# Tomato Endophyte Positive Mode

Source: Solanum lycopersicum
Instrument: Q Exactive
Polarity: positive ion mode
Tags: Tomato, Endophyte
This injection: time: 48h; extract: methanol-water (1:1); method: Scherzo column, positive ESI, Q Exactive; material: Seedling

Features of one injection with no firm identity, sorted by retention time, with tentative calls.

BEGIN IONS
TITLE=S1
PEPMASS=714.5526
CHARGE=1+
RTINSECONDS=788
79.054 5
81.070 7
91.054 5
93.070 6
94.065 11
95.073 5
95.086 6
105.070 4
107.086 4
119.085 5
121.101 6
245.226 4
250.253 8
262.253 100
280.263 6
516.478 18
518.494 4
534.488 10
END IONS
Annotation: A weak lead: HexCer 34:2;O3, C40H75NO9, [M+H]+. Estimated probability 0.62.
Peaks:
  79.054: C6H7+
  81.070: C6H9+
  91.054: C7H7+
  93.070: C7H9+
  94.065: C6H8N+
  95.086: C7H11+
  105.070: C8H9+
  107.086: C8H11+
  119.085: C9H11+
  121.101: C9H13+
  245.226: C18H29+
  250.253: C17H32N+
  262.253: C18H32N+
  280.263: C18H34NO+
  516.478: C34H62NO2+
  534.488: C34H64NO3+

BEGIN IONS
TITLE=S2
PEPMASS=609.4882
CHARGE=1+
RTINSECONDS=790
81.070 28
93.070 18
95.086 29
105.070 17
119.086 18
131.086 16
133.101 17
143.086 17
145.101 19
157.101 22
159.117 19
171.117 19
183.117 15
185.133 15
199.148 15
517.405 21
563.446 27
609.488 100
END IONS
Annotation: Ion formula probably C40H65O4+. A better scan would help confirm this. Estimated probability 0.75.
Peaks:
  81.070: C6H9+
  93.070: C7H9+
  95.086: C7H11+
  105.070: C8H9+
  119.086: C9H11+
  131.086: C10H11+
  133.101: C10H13+
  143.086: C11H11+
  145.101: C11H13+
  157.101: C12H13+
  159.117: C12H15+
  171.117: C13H15+
  183.117: C14H15+
  185.133: C14H17+
  199.148: C15H19+
  563.446: C38H59O3+ (loss of C2H6O)
  609.488: C40H65O4+ precursor

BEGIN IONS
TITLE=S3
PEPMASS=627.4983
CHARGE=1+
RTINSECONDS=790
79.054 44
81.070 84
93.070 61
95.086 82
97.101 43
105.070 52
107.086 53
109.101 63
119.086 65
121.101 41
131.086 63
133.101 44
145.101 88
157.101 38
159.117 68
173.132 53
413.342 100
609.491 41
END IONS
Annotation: Ion formula probably C40H67O5+.
Peaks:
  79.054: C6H7+
  81.070: C6H9+
  93.070: C7H9+
  95.086: C7H11+
  97.101: C7H13+
  105.070: C8H9+
  107.086: C8H11+
  109.101: C8H13+
  119.086: C9H11+
  121.101: C9H13+
  131.086: C10H11+
  133.101: C10H13+
  145.101: C11H13+
  157.101: C12H13+
  159.117: C12H15+
  173.132: C13H17+
  413.342: C28H45O2+

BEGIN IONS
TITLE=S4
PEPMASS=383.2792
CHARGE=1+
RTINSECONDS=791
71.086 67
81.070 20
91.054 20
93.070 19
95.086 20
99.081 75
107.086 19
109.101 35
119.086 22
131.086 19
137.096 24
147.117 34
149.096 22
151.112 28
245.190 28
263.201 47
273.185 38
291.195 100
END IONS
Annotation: Ion formula C22H39O5+; adduct and structure open. Likely class: Fatty Acyls. Estimated probability 0.99.
Peaks:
  71.086: C5H11+
  81.070: C6H9+
  91.054: C7H7+
  93.070: C7H9+
  95.086: C7H11+
  99.081: C6H11O+
  107.086: C8H11+
  109.101: C8H13+
  119.086: C9H11+
  131.086: C10H11+
  137.096: C9H13O+
  147.117: C11H15+
  149.096: C10H13O+
  151.112: C10H15O+
  263.201: C17H27O2+

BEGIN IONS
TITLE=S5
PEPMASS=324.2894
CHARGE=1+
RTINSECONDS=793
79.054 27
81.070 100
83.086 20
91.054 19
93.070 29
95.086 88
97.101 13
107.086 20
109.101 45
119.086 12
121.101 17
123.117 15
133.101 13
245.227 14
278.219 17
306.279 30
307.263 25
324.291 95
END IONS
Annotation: C20H38NO2+; most likely C20H37NO2 as [M+H]+. No structure assigned. Estimated probability 0.97.
Peaks:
  79.054: C6H7+
  81.070: C6H9+
  83.086: C6H11+
  91.054: C7H7+
  93.070: C7H9+
  95.086: C7H11+
  97.101: C7H13+
  107.086: C8H11+
  109.101: C8H13+
  119.086: C9H11+
  121.101: C9H13+
  123.117: C9H15+
  133.101: C10H13+
  245.227: C18H29+ (loss of C2H9NO2)
  306.279: C20H36NO+ (loss of H2O)
  307.263: C20H35O2+ (loss of NH3)
  324.291: C20H38NO2+ precursor

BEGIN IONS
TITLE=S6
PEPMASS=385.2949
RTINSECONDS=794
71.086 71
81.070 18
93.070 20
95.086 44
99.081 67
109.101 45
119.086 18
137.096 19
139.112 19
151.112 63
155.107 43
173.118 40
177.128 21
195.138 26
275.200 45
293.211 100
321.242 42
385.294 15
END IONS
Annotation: Ion formula probably C22H41O5+. Estimated probability 0.54.
Peaks:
  71.086: C5H11+
  81.070: C6H9+
  93.070: C7H9+
  95.086: C7H11+
  99.081: C6H11O+
  109.101: C8H13+
  119.086: C9H11+
  137.096: C9H13O+
  139.112: C9H15O+
  151.112: C10H15O+
  155.107: C9H15O2+
  173.118: C9H17O3+
  177.128: C12H17O+
  195.138: C12H19O2+
  321.242: C20H33O3+ (loss of C2H8O2)
  385.294: C22H41O5+ precursor

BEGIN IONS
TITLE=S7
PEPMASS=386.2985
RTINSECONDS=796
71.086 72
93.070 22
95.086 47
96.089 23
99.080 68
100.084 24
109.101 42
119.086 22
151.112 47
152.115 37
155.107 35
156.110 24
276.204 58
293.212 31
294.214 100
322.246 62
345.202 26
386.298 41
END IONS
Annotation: Fragments with one fitting formula: 155.107 C9H15O2+, 151.112 C10H15O+, 119.086 C9H11+, 109.101 C8H13+, 99.080 C6H11O+, 95.086 C7H11+, 93.070 C7H9+, 71.086 C5H11+.

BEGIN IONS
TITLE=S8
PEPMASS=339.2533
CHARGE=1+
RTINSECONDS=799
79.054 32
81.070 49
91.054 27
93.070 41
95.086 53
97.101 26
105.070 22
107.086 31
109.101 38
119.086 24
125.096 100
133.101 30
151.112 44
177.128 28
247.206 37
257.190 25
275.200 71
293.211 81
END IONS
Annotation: A weak lead: FA 18:3;O2 ethyl ester, C20H34O4, [M+H]+. Estimated probability 0.50.
Peaks:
  79.054: C6H7+
  81.070: C6H9+
  91.054: C7H7+
  93.070: C7H9+
  95.086: C7H11+
  97.101: C7H13+
  105.070: C8H9+
  107.086: C8H11+
  109.101: C8H13+
  119.086: C9H11+
  125.096: C8H13O+
  133.101: C10H13+
  151.112: C10H15O+
  177.128: C12H17O+
  247.206: C17H27O+ (loss of C3H8O3)
  257.190: C18H25O+ (loss of C2H10O3)
  275.200: C18H27O2+ (loss of C2H8O2)
  293.211: C18H29O3+ (loss of C2H6O)

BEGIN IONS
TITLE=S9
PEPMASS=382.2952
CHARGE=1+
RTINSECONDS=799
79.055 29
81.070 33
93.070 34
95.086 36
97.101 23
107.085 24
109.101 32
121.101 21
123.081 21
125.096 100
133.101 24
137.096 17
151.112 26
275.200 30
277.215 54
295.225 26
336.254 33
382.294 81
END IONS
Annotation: Ion formula probably C22H40NO4+. Estimated probability 0.50.
Peaks:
  79.055: C6H7+
  81.070: C6H9+
  93.070: C7H9+
  95.086: C7H11+
  97.101: C7H13+
  107.085: C8H11+
  109.101: C8H13+
  121.101: C9H13+
  123.081: C8H11O+
  125.096: C8H13O+
  133.101: C10H13+
  137.096: C9H13O+
  151.112: C10H15O+
  277.215: C18H29O2+
  336.254: C20H34NO3+ (loss of C2H6O)
  382.294: C22H40NO4+ precursor

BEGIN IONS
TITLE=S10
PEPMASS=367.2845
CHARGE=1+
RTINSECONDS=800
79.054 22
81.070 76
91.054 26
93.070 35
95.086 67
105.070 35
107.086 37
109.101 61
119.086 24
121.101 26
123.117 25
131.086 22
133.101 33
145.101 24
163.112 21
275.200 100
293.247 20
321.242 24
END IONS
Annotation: C22H39O4+; most likely C22H38O4 as [M+H]+. No structure assigned. Estimated probability 0.74.
Peaks:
  79.054: C6H7+
  81.070: C6H9+
  91.054: C7H7+
  93.070: C7H9+
  95.086: C7H11+
  105.070: C8H9+
  107.086: C8H11+
  109.101: C8H13+
  119.086: C9H11+
  121.101: C9H13+
  123.117: C9H15+
  131.086: C10H11+
  133.101: C10H13+
  145.101: C11H13+
  163.112: C11H15O+
  293.247: C19H33O2+ (loss of C3H6O2)
  321.242: C20H33O3+ (loss of C2H6O)

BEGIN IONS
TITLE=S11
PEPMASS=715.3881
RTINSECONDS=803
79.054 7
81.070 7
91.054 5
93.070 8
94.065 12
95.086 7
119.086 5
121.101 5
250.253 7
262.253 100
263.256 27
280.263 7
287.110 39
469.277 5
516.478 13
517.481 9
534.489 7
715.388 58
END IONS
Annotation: Ion formula probably C34H60NaO14+. Much of the strong signal is not assigned to this ion.

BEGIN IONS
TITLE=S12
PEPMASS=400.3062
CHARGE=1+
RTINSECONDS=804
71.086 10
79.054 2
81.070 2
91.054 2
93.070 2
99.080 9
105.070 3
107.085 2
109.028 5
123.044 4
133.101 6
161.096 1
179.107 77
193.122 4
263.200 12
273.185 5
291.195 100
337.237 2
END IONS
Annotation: Ion formula C22H42NO5+; adduct and structure open. Another ion of the same compound would help confirm this. Much of the strong signal is not assigned to this ion.

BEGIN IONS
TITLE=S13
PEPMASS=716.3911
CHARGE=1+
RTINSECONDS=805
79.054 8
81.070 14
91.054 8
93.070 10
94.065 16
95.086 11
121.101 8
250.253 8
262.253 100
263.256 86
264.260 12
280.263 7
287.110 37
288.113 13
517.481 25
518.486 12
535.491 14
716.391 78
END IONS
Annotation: Ion formula probably C34H60NaO14+. What was isolated is the M+1 isotope of that ion.

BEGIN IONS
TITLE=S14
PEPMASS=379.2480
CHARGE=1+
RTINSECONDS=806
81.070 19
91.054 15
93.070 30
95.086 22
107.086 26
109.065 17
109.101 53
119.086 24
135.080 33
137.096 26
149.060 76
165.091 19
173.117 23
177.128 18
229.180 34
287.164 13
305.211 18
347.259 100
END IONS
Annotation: C22H35O5+; most likely C22H34O5 as [M+H]+. No structure assigned. Estimated probability 0.71.
Peaks:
  81.070: C6H9+
  91.054: C7H7+
  93.070: C7H9+
  95.086: C7H11+
  107.086: C8H11+
  109.065: C7H9O+
  109.101: C8H13+
  119.086: C9H11+
  135.080: C9H11O+
  137.096: C9H13O+
  149.060: C9H9O2+
  165.091: C10H13O2+
  173.117: C9H17O3+
  177.128: C12H17O+
  229.180: C13H25O3+
  305.211: C19H29O3+ (loss of C3H6O2)

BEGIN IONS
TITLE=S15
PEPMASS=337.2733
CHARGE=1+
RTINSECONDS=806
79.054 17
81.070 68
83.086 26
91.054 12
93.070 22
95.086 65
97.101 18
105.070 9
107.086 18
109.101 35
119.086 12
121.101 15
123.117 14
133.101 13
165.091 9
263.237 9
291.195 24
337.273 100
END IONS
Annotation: A weak lead: MG 18:2, C21H38O4, [M+H-H2O]+. Estimated probability 0.58.
Peaks:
  79.054: C6H7+
  81.070: C6H9+
  83.086: C6H11+
  91.054: C7H7+
  93.070: C7H9+
  95.086: C7H11+
  97.101: C7H13+
  105.070: C8H9+
  107.086: C8H11+
  109.101: C8H13+
  119.086: C9H11+
  121.101: C9H13+
  123.117: C9H15+
  133.101: C10H13+
  165.091: C10H13O2+
  263.237: C18H31O+ (loss of C3H6O2)
  337.273: C21H37O3+ precursor

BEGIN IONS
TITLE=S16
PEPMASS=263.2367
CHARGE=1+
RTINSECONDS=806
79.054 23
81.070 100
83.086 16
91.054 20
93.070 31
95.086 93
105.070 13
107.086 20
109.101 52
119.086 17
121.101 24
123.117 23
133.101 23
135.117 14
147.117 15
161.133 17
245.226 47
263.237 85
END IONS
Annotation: Ion formula C18H31O+; adduct and structure open. Likely class: Fatty Acyls. Estimated probability 1.00.
Peaks:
  79.054: C6H7+
  81.070: C6H9+
  83.086: C6H11+
  91.054: C7H7+
  93.070: C7H9+
  95.086: C7H11+
  105.070: C8H9+
  107.086: C8H11+
  109.101: C8H13+
  119.086: C9H11+
  121.101: C9H13+
  123.117: C9H15+
  133.101: C10H13+
  135.117: C10H15+
  147.117: C11H15+
  161.133: C12H17+
  245.226: C18H29+ (loss of H2O)
  263.237: C18H31O+ precursor

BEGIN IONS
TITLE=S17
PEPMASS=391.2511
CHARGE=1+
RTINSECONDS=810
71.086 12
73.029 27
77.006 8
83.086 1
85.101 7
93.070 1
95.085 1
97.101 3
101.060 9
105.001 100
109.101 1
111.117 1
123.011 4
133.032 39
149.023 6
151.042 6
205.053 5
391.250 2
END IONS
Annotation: C20H39O5S+; most likely C20H38O5S as [M+H]+. No structure assigned. Likely class: Carboxylic acids and derivatives. Estimated probability 0.82.
Peaks:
  71.086: C5H11+
  73.029: C3H5O2+
  77.006: C2H5OS+
  85.101: C6H13+
  101.060: C5H9O2+
  105.001: C3H5O2S+
  133.032: C5H9O2S+
  151.042: C5H11O3S+
  205.053: C8H13O4S+
  391.250: C20H39O5S+ precursor

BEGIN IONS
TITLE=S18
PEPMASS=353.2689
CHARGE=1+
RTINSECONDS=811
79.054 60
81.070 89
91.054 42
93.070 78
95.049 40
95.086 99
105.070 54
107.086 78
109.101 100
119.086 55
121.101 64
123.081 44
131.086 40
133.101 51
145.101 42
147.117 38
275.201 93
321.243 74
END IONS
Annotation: C21H37O4+; most likely C21H36O4 as [M+H]+. No structure assigned. Estimated probability 0.77.
Peaks:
  79.054: C6H7+
  81.070: C6H9+
  91.054: C7H7+
  93.070: C7H9+
  95.049: C6H7O+
  95.086: C7H11+
  105.070: C8H9+
  107.086: C8H11+
  109.101: C8H13+
  119.086: C9H11+
  121.101: C9H13+
  123.081: C8H11O+
  131.086: C10H11+
  133.101: C10H13+
  145.101: C11H13+
  147.117: C11H15+
  275.201: C18H27O2+ (loss of C3H10O2)
  321.243: C20H33O3+ (loss of CH4O)

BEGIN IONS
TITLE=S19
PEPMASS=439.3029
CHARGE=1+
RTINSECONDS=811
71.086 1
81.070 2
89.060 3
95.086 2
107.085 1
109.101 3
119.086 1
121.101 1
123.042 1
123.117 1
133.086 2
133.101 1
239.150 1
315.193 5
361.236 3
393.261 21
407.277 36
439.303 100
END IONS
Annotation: Precursor loses CH4O to 407.277, C2H6O to 393.261. Fragments with one fitting formula: 109.101 C8H13+, 95.086 C7H11+, 89.060 C4H9O2+, 81.070 C6H9+.

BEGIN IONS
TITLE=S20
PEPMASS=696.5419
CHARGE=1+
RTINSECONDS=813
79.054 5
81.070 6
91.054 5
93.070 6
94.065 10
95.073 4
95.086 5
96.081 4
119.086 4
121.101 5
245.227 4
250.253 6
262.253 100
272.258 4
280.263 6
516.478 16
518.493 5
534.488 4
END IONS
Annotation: A weak lead: HexCer 34:3;O2, C40H73NO8, [M+H]+. Estimated probability 0.56.
Peaks:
  79.054: C6H7+
  81.070: C6H9+
  91.054: C7H7+
  93.070: C7H9+
  94.065: C6H8N+
  95.086: C7H11+
  96.081: C6H10N+
  119.086: C9H11+
  121.101: C9H13+
  245.227: C18H29+
  250.253: C17H32N+
  262.253: C18H32N+
  280.263: C18H34NO+
  516.478: C34H62NO2+
  518.493: C34H64NO2+

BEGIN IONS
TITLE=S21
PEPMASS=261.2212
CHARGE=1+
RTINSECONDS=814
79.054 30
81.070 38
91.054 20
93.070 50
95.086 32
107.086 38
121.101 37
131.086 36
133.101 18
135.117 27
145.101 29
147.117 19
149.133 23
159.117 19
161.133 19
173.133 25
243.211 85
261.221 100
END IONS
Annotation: A weak lead: FA 18:3, C18H30O2, [M+H-H2O]+. Estimated probability 0.54.
Peaks:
  79.054: C6H7+
  81.070: C6H9+
  91.054: C7H7+
  93.070: C7H9+
  95.086: C7H11+
  107.086: C8H11+
  121.101: C9H13+
  131.086: C10H11+
  133.101: C10H13+
  135.117: C10H15+
  145.101: C11H13+
  147.117: C11H15+
  149.133: C11H17+
  159.117: C12H15+
  161.133: C12H17+
  173.133: C13H17+ (loss of C5H12O)
  243.211: C18H27+ (loss of H2O)
  261.221: C18H29O+ precursor

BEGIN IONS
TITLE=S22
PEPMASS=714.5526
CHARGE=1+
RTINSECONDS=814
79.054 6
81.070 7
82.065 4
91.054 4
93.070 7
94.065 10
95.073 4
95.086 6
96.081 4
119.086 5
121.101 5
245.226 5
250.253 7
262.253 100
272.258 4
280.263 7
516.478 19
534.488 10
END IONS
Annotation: A weak lead: HexCer 34:2;O3, C40H75NO9, [M+H]+. Estimated probability 0.62.
Peaks:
  79.054: C6H7+
  81.070: C6H9+
  91.054: C7H7+
  93.070: C7H9+
  94.065: C6H8N+
  95.086: C7H11+
  96.081: C6H10N+
  119.086: C9H11+
  121.101: C9H13+
  245.226: C18H29+
  250.253: C17H32N+
  262.253: C18H32N+
  272.258: C16H34NO2+
  280.263: C18H34NO+
  516.478: C34H62NO2+
  534.488: C34H64NO3+

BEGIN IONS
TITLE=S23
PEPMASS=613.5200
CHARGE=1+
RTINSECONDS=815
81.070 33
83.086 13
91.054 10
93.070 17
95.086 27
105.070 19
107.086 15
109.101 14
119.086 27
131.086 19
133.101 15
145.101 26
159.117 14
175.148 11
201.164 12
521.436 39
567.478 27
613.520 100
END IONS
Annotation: Precursor loses C2H6O to 567.478. Tentative formulas, best first: C40H69O4+ (score 0.64, explains 93%). Top candidate: [M+H]+ of C40H68O4. Assuming C40H69O4+: assigned ions: 567.478 C38H63O3+, 201.164 C15H21+, 175.148 C13H19+, 159.117 C12H15+, 145.101 C11H13+, 133.101 C10H13+, 131.086 C10H11+, 119.086 C9H11+, 109.101 C8H13+, 107.086 C8H11+, 105.070 C8H9+, 95.086 C7H11+, 93.070 C7H9+, 91.054 C7H7+, 83.086 C6H11+, 81.070 C6H9+.

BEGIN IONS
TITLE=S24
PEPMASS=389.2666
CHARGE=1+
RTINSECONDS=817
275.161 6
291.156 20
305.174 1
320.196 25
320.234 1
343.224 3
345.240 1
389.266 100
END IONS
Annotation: C22H38NaO4+; most likely C22H38O4 as [M+Na]+. No structure assigned. Estimated probability 0.83.
Peaks:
  275.161: C15H24NaO3+
  291.156: C15H24NaO4+ (loss of C7H14)
  343.224: C20H32NaO3+ (loss of C2H6O)
  389.266: C22H38NaO4+ precursor

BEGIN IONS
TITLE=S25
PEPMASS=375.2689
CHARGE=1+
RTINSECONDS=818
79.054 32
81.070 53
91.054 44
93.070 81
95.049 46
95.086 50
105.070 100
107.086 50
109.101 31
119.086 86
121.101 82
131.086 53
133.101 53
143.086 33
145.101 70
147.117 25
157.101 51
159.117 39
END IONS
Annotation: Ion formula probably C27H35O+. Estimated probability 0.74.
Peaks:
  79.054: C6H7+
  81.070: C6H9+
  91.054: C7H7+
  93.070: C7H9+
  95.049: C6H7O+
  95.086: C7H11+
  105.070: C8H9+
  107.086: C8H11+
  109.101: C8H13+
  119.086: C9H11+
  121.101: C9H13+
  131.086: C10H11+
  133.101: C10H13+
  143.086: C11H11+
  145.101: C11H13+
  147.117: C11H15+
  157.101: C12H13+
  159.117: C12H15+
Candidates, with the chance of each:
  3-hydroxy-10'-apo-alpha-carotenal, CC(C=CC=O)=CC=CC=C(C)C=CC=C(C)C=CC1C(C)=CC(O)CC1(C)C as [M+H-H2O]+: 0.13
  CC(C=CC=O)=CC=CC=C(C)C=CC=C(C)C=CC1C(C)=CC=CC1(C)C as [M+H]+ (in silico): 0.09
  not listed: 0.78
